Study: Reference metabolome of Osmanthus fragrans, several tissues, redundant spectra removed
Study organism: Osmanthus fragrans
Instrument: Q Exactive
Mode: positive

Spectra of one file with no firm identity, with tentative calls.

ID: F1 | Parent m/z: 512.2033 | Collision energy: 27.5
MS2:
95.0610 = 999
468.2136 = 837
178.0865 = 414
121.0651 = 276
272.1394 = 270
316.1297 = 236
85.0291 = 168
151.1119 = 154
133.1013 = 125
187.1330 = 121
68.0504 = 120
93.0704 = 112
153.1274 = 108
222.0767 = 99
Losses from the precursor: CO2 to 468.2136. Small ions: 153.1274 C10H17O+, 151.1119 C10H15O+, 133.1013 C10H13+, 121.0651 C8H9O+, 95.0610 C5H7N2+, 93.0704 C7H9+, 85.0291 C4H5O2+. Formula candidates: C26H30N3O8+ (score 0.34, explains 96%).

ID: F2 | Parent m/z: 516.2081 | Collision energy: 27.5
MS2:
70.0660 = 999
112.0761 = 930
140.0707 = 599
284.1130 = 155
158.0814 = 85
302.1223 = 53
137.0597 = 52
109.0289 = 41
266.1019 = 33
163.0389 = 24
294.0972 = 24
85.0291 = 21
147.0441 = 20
Ion formula probably C23H34NO12+.
Assigned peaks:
  70.0660: C4H8N+
  109.0289: C6H5O2+
  112.0761: C6H10NO+
  137.0597: C8H9O2+
  140.0707: C7H10NO2+
  158.0814: C7H12NO3+
  284.1130: C13H18NO6+

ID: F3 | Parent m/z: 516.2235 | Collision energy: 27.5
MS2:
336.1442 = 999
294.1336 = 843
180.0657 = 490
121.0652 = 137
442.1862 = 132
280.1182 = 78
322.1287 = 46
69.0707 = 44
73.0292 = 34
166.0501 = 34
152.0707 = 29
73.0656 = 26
C27H34NO9+; most likely C27H33NO9 as [M+H]+. No structure assigned.
Assigned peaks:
  69.0707: C5H9+
  121.0652: C8H9O+
  180.0657: C9H10NO3+
  280.1182: C14H18NO5+
  294.1336: C15H20NO5+
  322.1287: C16H20NO6+ (C11H14O3 lost)
  336.1442: C17H22NO6+ (C10H12O3 lost)
  442.1862: C24H28NO7+ (C3H6O2 lost)

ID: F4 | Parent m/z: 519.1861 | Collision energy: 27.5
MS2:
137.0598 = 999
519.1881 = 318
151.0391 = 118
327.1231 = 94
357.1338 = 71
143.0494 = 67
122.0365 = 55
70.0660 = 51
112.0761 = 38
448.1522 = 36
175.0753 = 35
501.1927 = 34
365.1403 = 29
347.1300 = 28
Tentatively 8-Hydroxypinoresinol 4'-glucoside, COc1cc(C2OCC3C(c4ccc(OC5OC(CO)C(O)C(O)C5O)c(OC)c4)OCC23O)ccc1O or a related isomer (C26H32O12, [M+H-H2O]+).
Candidates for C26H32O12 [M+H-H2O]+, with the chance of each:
  7% 1-Hydroxypinoresinol 1-O-glucoside, COc1cc(C2OCC3(OC4OC(CO)C(O)C(O)C4O)C(c4ccc(O)c(OC)c4)OCC23)ccc1O
  6% 8-Hydroxypinoresinol 4'-glucoside, COc1cc(C2OCC3C(c4ccc(OC5OC(CO)C(O)C(O)C5O)c(OC)c4)OCC23O)ccc1O
  87% none of these
Assigned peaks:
  137.0598: C8H9O2+
  143.0494: C10H7O+
  151.0391: C8H7O3+
  327.1231: C19H19O5+ (C7H12O6 lost)
  357.1338: C20H21O6+ (C6H10O5 lost)
  519.1881: precursor

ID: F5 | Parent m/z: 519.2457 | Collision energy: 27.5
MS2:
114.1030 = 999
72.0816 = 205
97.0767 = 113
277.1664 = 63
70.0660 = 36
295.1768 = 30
Small ions: 114.1030 C5H12N3+, 97.0767 C5H9N2+. Formula candidates: C25H35N4O8+ (score 0.09, explains 72%).

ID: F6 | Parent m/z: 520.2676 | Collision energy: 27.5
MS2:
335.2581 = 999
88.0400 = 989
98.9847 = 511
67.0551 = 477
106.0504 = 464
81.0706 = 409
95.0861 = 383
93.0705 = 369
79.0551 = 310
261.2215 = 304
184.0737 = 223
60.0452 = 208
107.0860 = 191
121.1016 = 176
Probably LPS 18:3, C24H42NO9P, as [M+H]+.
Assigned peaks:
  60.0452: C2H6NO+
  67.0551: C5H7+
  79.0551: C6H7+
  81.0706: C6H9+
  88.0400: C3H6NO2+
  93.0705: C7H9+
  95.0861: C7H11+
  98.9847: H4O4P+
  106.0504: C3H8NO3+
  107.0860: C8H11+
  121.1016: C9H13+
  184.0737: C5H15NO4P+
  261.2215: C18H29O+
  335.2581: C21H35O3+ (C3H8NO6P lost)

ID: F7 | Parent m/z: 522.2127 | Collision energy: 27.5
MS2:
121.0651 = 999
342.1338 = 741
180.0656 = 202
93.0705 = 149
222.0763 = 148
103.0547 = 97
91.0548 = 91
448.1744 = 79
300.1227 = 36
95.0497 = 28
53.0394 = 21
Small ions: 121.0651 C8H9O+, 103.0547 C8H7+, 93.0705 C7H9+, 91.0548 C7H7+.

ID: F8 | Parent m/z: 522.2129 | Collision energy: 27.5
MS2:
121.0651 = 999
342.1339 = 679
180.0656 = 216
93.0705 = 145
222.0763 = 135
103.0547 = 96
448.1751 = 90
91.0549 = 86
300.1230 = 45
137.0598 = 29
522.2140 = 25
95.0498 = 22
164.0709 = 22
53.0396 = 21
Formula candidates: C29H32NO8+ (score 0.85, explains 97%). Assuming C29H32NO8+: fragments: 448.1751 C26H26NO6+, 342.1339 C19H20NO5+, 300.1230 C17H18NO4+, 222.0763 C11H12NO4+, 180.0656 C9H10NO3+, 121.0651 C8H9O+, 103.0547 C8H7+, 93.0705 C7H9+, 91.0549 C7H7+.

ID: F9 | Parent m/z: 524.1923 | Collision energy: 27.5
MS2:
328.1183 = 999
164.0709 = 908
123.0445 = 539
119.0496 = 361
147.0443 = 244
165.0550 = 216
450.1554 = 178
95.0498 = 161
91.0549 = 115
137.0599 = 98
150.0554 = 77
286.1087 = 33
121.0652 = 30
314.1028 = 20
Ion formula probably C28H30NO9+.
Assigned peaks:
  91.0549: C7H7+
  95.0498: C6H7O+
  119.0496: C8H7O+
  123.0445: C7H7O2+
  137.0599: C8H9O2+
  147.0443: C9H7O2+
  150.0554: C8H8NO2+
  164.0709: C9H10NO2+
  165.0550: C9H9O3+
  328.1183: C18H18NO5+ (C10H12O4 lost)
  450.1554: C25H24NO7+ (C3H6O2 lost)

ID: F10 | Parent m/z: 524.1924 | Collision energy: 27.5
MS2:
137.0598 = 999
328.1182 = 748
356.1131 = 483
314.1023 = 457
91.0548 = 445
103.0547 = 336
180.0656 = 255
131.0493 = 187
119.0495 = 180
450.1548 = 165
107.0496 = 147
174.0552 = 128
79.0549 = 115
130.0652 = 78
C28H30NO9+; most likely C28H29NO9 as [M+H]+. No structure assigned.
Assigned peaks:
  79.0549: C6H7+
  91.0548: C7H7+
  103.0547: C8H7+
  107.0496: C7H7O+
  119.0495: C8H7O+
  130.0652: C9H8N+
  131.0493: C9H7O+
  137.0598: C8H9O2+
  174.0552: C10H8NO2+
  180.0656: C9H10NO3+
  314.1023: C17H16NO5+
  328.1182: C18H18NO5+ (C10H12O4 lost)
  356.1131: C19H18NO6+ (C9H12O3 lost)
  450.1548: C25H24NO7+ (C3H6O2 lost)

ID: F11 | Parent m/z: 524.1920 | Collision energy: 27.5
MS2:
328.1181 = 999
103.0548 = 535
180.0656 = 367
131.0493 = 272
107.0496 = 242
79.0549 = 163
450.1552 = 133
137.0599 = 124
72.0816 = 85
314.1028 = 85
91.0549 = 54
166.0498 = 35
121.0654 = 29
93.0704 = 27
C28H30NO9+; most likely C28H29NO9 as [M+H]+. No structure assigned.
Assigned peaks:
  72.0816: C4H10N+
  79.0549: C6H7+
  91.0549: C7H7+
  103.0548: C8H7+
  107.0496: C7H7O+
  131.0493: C9H7O+
  137.0599: C8H9O2+
  180.0656: C9H10NO3+
  314.1028: C17H16NO5+
  328.1181: C18H18NO5+ (C10H12O4 lost)
  450.1552: C25H24NO7+ (C3H6O2 lost)

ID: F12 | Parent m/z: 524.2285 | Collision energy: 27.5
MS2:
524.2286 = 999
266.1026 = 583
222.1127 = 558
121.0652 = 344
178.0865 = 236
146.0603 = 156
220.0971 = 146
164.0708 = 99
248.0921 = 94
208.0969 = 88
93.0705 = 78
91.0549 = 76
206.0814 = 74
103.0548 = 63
Ion formula probably C29H34NO8+.
Assigned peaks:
  91.0549: C7H7+
  93.0705: C7H9+
  103.0548: C8H7+
  121.0652: C8H9O+
  146.0603: C9H8NO+
  164.0708: C9H10NO2+
  178.0865: C10H12NO2+
  206.0814: C11H12NO3+
  208.0969: C11H14NO3+
  220.0971: C12H14NO3+
  222.1127: C12H16NO3+
  248.0921: C13H14NO4+
  266.1026: C13H16NO5+
  524.2286: precursor

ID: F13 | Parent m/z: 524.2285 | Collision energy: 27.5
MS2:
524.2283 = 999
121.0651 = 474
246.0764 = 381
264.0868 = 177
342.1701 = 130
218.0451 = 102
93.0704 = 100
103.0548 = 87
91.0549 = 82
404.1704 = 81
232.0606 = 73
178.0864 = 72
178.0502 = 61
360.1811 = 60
Ion formula probably C29H34NO8+.
Assigned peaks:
  91.0549: C7H7+
  93.0704: C7H9+
  103.0548: C8H7+
  121.0651: C8H9O+
  178.0502: C9H8NO3+
  178.0864: C10H12NO2+
  218.0451: C11H8NO4+
  232.0606: C12H10NO4+
  246.0764: C13H12NO4+
  264.0868: C13H14NO5+
  342.1701: C20H24NO4+ (C9H10O4 lost)
  360.1811: C20H26NO5+ (C9H8O3 lost)
  404.1704: C21H26NO7+ (C8H8O lost)
  524.2283: precursor

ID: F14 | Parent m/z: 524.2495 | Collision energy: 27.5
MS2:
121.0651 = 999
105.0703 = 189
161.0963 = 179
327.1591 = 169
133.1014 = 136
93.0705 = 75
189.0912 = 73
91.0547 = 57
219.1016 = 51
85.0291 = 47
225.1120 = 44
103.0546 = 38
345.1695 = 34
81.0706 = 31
Ion formula probably C26H38NO10+.
Assigned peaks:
  85.0291: C4H5O2+
  91.0547: C7H7+
  93.0705: C7H9+
  105.0703: C8H9+
  121.0651: C8H9O+
  133.1014: C10H13+
  161.0963: C11H13O+
  189.0912: C12H13O2+
  219.1016: C13H15O3+
  225.1120: C12H17O4+
  327.1591: C20H23O4+ (C6H15NO6 lost)

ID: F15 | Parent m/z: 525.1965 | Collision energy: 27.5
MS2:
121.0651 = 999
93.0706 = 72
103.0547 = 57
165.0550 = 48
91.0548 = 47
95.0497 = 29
Tentatively Ligstroside, CC=C1C(OC2OC(CO)C(O)C(O)C2O)OC=C(C(=O)OC)C1CC(=O)OCCc1ccc(O)cc1 or a related isomer (C25H32O12, [M+H]+). Likely class: Prenol lipids.
Candidates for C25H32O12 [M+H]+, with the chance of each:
  56% Ligstroside, CC=C1C(OC2OC(CO)C(O)C(O)C2O)OC=C(C(=O)OC)C1CC(=O)OCCc1ccc(O)cc1
  44% none of these
Assigned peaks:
  91.0548: C7H7+
  93.0706: C7H9+
  103.0547: C8H7+
  121.0651: C8H9O+
  165.0550: C9H9O3+

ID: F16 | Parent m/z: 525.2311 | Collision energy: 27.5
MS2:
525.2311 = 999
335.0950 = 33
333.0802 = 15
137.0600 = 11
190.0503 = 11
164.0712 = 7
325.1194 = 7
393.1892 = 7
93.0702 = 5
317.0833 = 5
C24H38NaO11+; most likely C24H38O11 as [M+Na]+. No structure assigned.
Candidates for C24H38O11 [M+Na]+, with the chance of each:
  28% Eriojaposide A, CC1=CC(=O)CC(C)(C)C1C=CC(C)OC1OC(COC2OCC(O)C(O)C2O)C(O)C(O)C1O
  14% 3-Oxo-alpha-ionol 9-[apiosyl-(1->6)-glucoside], CC1=CC(=O)CC(C)(C)C1C=CC(C)OC1OC(COC2OCC(O)(CO)C2O)C(O)C(O)C1O
  13% CC1=CC(=O)CC(C)(C)C1C=CC(C)OC1OC(COC2OC(CO)C(O)C2O)C(O)C(O)C1O
  10% CC1=CC(=O)CC(C)(C)C1C=CC(C)OC1OC(CO)C(O)C(O)C1OC1OCC(O)(CO)C1O
  6% CC1=C(C=CC(C)OC2OC(CO)C(O)C(O)C2OC2OCC(O)(CO)C2O)C(C)(C)CC(=O)C1
  29% none of these
Assigned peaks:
  93.0702: C7H9+
  137.0600: C8H9O2+
  333.0802: C11H18NaO10+ (C13H20O lost)
  335.0950: C11H20NaO10+ (C13H18O lost)
  393.1892: C19H30NaO7+ (C5H8O4 lost)
  525.2311: precursor

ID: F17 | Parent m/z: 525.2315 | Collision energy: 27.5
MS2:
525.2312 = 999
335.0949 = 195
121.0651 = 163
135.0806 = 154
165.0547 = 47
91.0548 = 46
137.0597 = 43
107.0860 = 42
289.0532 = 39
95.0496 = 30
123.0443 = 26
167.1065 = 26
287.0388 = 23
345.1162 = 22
Ion formula probably C24H38NaO11+. This spectrum alone may not be enough to confirm it.
Assigned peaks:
  91.0548: C7H7+
  95.0496: C6H7O+
  107.0860: C8H11+
  121.0651: C8H9O+
  123.0443: C7H7O2+
  135.0806: C9H11O+
  137.0597: C8H9O2+
  165.0547: C9H9O3+
  167.1065: C10H15O2+
  287.0388: C9H12NaO9+
  289.0532: C9H14NaO9+
  335.0949: C11H20NaO10+ (C13H18O lost)
  345.1162: C13H22NaO9+ (C11H16O2 lost)
  525.2312: precursor

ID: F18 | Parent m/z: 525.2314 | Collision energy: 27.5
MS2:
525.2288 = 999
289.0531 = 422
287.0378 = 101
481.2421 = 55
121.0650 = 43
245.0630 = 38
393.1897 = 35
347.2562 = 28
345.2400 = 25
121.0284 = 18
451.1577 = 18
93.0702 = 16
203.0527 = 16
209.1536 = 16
Losses from the precursor: CO2 to 481.2421. Small ions: 121.0650 C8H9O+. Formula candidates: C24H38NaO11+ (score 0.17, explains 91%).

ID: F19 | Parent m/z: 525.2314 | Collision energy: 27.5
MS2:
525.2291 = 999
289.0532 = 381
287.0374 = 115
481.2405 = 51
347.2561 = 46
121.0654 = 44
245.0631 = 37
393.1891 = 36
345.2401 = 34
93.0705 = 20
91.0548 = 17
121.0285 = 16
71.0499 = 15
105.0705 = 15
Ion formula probably C24H38NaO11+. This spectrum alone may not be enough to confirm it.
Assigned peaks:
  91.0548: C7H7+
  93.0705: C7H9+
  121.0285: C7H5O2+
  121.0654: C8H9O+
  245.0631: C8H14NaO7+
  287.0374: C9H12NaO9+
  289.0532: C9H14NaO9+
  345.2401: C20H34NaO3+ (C4H4O8 lost)
  347.2561: C20H36NaO3+ (C4H2O8 lost)
  393.1891: C19H30NaO7+ (C5H8O4 lost)
  481.2405: C23H38NaO9+ (CO2 lost)
  525.2291: precursor

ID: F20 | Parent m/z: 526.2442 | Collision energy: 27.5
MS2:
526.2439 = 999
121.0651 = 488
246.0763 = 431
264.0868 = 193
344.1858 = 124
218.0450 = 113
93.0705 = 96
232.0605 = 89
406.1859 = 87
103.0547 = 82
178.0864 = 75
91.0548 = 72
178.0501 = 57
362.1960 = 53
Ion formula probably C29H36NO8+.
Candidates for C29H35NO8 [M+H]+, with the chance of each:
  7% Phenochalasin B, COc1ccc(CC2NC(=O)C34OC(=O)OC=CC(C)(O)C(=O)C(C)CC=CC3C3OC3(C)C(C)C24)cc1
  5% Scoparasin A, COc1ccc(CC2NC(=O)C34OC(=O)OC=CC(C)(O)C(=O)C(C)CC=CC3C(O)C(C)=C(C)C24)cc1
  4% scoparasin D, C=C1C(C)C2C(Cc3ccc(OC)cc3)NC(=O)C23OC(=O)OC=CC(C)(O)C(=O)C(C)CC=CC3C1O
  84% none of these
Assigned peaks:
  91.0548: C7H7+
  93.0705: C7H9+
  103.0547: C8H7+
  121.0651: C8H9O+
  178.0501: C9H8NO3+
  178.0864: C10H12NO2+
  218.0450: C11H8NO4+
  232.0605: C12H10NO4+
  246.0763: C13H12NO4+
  264.0868: C13H14NO5+
  344.1858: C20H26NO4+ (C9H10O4 lost)
  362.1960: C20H28NO5+ (C9H8O3 lost)
  406.1859: C21H28NO7+ (C8H8O lost)
  526.2439: precursor

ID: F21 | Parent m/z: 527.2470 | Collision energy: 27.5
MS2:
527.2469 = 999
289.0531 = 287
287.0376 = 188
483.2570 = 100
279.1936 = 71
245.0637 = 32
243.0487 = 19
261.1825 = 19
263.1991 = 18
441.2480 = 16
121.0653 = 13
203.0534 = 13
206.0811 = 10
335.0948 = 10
C24H40NaO11+; most likely C24H40O11 as [M+Na]+. No structure assigned.
Assigned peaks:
  121.0653: C8H9O+
  203.0534: C6H12NaO6+
  243.0487: C8H12NaO7+
  245.0637: C8H14NaO7+
  261.1825: C15H26NaO2+
  263.1991: C15H28NaO2+
  279.1936: C15H28NaO3+
  287.0376: C9H12NaO9+
  289.0531: C9H14NaO9+
  441.2480: C21H38NaO8+ (C3H2O3 lost)
  483.2570: C23H40NaO9+ (CO2 lost)
  527.2469: precursor

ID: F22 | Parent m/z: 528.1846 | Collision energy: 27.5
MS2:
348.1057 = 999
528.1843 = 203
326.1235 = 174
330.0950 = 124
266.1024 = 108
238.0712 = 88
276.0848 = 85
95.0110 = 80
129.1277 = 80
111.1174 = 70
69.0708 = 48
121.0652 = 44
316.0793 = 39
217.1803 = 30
Ion formula probably C25H31NNaO10+.
Assigned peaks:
  69.0708: C5H9+
  95.0110: C3H4NaO2+
  111.1174: C8H15+
  121.0652: C8H9O+
  129.1277: C8H17O+
  238.0712: C11H12NO5+
  266.1024: C13H16NO5+
  276.0848: C12H15NNaO5+
  326.1235: C15H20NO7+
  330.0950: C15H17NNaO6+ (C10H14O4 lost)
  348.1057: C15H19NNaO7+ (C10H12O3 lost)
  528.1843: precursor

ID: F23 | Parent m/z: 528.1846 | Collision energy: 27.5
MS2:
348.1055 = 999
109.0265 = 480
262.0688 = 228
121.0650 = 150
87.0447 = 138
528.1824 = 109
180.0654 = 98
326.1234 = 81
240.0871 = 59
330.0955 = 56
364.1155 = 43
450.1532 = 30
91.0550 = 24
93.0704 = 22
C25H31NNaO10+; most likely C25H31NO10 as [M+Na]+. No structure assigned.
Assigned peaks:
  87.0447: C4H7O2+
  109.0265: C4H6NaO2+
  121.0650: C8H9O+
  180.0654: C9H10NO3+
  240.0871: C11H14NO5+
  262.0688: C11H13NNaO5+
  326.1234: C15H20NO7+
  330.0955: C15H17NNaO6+ (C10H14O4 lost)
  348.1055: C15H19NNaO7+ (C10H12O3 lost)
  364.1155: C19H19NNaO5+ (C6H12O5 lost)
  528.1824: precursor

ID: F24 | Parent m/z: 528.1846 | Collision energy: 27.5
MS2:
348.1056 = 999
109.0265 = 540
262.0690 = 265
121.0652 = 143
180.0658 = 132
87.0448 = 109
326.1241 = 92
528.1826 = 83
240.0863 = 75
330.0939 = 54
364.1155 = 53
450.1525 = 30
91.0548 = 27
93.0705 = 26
C25H31NNaO10+; most likely C25H31NO10 as [M+Na]+. No structure assigned.
Assigned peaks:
  87.0448: C4H7O2+
  109.0265: C4H6NaO2+
  121.0652: C8H9O+
  180.0658: C9H10NO3+
  240.0863: C11H14NO5+
  262.0690: C11H13NNaO5+
  326.1241: C15H20NO7+
  348.1056: C15H19NNaO7+ (C10H12O3 lost)
  364.1155: C19H19NNaO5+ (C6H12O5 lost)
  528.1826: precursor

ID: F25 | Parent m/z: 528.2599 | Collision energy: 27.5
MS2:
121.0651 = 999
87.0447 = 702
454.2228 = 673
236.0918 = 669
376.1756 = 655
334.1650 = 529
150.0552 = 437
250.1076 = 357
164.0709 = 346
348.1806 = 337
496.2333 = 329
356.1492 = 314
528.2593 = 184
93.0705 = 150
Ion formula probably C29H38NO8+.
Assigned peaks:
  87.0447: C4H7O2+
  93.0705: C7H9+
  121.0651: C8H9O+
  150.0552: C8H8NO2+
  164.0709: C9H10NO2+
  236.0918: C12H14NO4+
  250.1076: C13H16NO4+
  334.1650: C18H24NO5+ (C11H14O3 lost)
  348.1806: C19H26NO5+ (C10H12O3 lost)
  356.1492: C20H22NO5+ (C9H16O3 lost)
  376.1756: C20H26NO6+ (C9H12O2 lost)
  454.2228: C26H32NO6+ (C3H6O2 lost)
  496.2333: C28H34NO7+ (CH4O lost)
  528.2593: precursor

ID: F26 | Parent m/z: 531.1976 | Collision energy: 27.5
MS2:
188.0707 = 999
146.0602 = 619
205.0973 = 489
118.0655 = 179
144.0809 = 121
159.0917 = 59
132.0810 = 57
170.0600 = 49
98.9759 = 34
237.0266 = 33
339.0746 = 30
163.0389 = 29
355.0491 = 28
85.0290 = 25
Formula candidates: C26H31N2O10+ (score 0.58, explains 89%). Assuming C26H31N2O10+: fragments: 205.0973 C11H13N2O2+, 188.0707 C11H10NO2+, 170.0600 C11H8NO+, 159.0917 C10H11N2+, 146.0602 C9H8NO+, 144.0809 C10H10N+, 132.0810 C9H10N+, 118.0655 C8H8N+.

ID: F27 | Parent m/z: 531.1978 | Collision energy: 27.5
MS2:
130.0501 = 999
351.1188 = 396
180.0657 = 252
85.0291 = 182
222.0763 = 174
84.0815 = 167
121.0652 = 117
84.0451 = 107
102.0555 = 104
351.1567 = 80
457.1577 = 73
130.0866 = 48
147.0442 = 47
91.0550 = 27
C26H31N2O10+; most likely C26H30N2O10 as [M+H]+. No structure assigned. Likely class: Carboxylic acids and derivatives.
Assigned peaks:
  84.0451: C4H6NO+
  84.0815: C5H10N+
  85.0291: C4H5O2+
  102.0555: C4H8NO2+
  121.0652: C8H9O+
  130.0501: C5H8NO3+
  130.0866: C6H12NO2+
  147.0442: C9H7O2+
  180.0657: C9H10NO3+
  222.0763: C11H12NO4+
  351.1188: C16H19N2O7+ (C10H12O3 lost)
  351.1567: C17H23N2O6+ (C9H8O4 lost)

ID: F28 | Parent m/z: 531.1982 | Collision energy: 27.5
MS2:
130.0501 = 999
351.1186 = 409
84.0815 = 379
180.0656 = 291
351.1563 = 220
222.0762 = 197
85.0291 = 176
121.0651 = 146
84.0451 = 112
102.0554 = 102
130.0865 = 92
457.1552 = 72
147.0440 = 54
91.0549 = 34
C26H31N2O10+; most likely C26H30N2O10 as [M+H]+. No structure assigned. Likely class: Carboxylic acids and derivatives.
Assigned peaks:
  84.0451: C4H6NO+
  84.0815: C5H10N+
  85.0291: C4H5O2+
  102.0554: C4H8NO2+
  121.0651: C8H9O+
  130.0501: C5H8NO3+
  130.0865: C6H12NO2+
  147.0440: C9H7O2+
  180.0656: C9H10NO3+
  222.0762: C11H12NO4+
  351.1186: C16H19N2O7+ (C10H12O3 lost)
  351.1563: C17H23N2O6+ (C9H8O4 lost)

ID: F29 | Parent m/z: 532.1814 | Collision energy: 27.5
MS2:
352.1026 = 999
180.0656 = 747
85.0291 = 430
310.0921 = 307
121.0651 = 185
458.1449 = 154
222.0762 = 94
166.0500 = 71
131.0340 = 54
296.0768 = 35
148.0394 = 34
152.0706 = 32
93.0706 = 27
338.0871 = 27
C26H30NO11+; most likely C26H29NO11 as [M+H]+. No structure assigned.
Assigned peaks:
  85.0291: C4H5O2+
  121.0651: C8H9O+
  131.0340: C5H7O4+
  166.0500: C8H8NO3+
  180.0656: C9H10NO3+
  222.0762: C11H12NO4+
  310.0921: C14H16NO7+
  352.1026: C16H18NO8+ (C10H12O3 lost)
  458.1449: C23H24NO9+ (C3H6O2 lost)
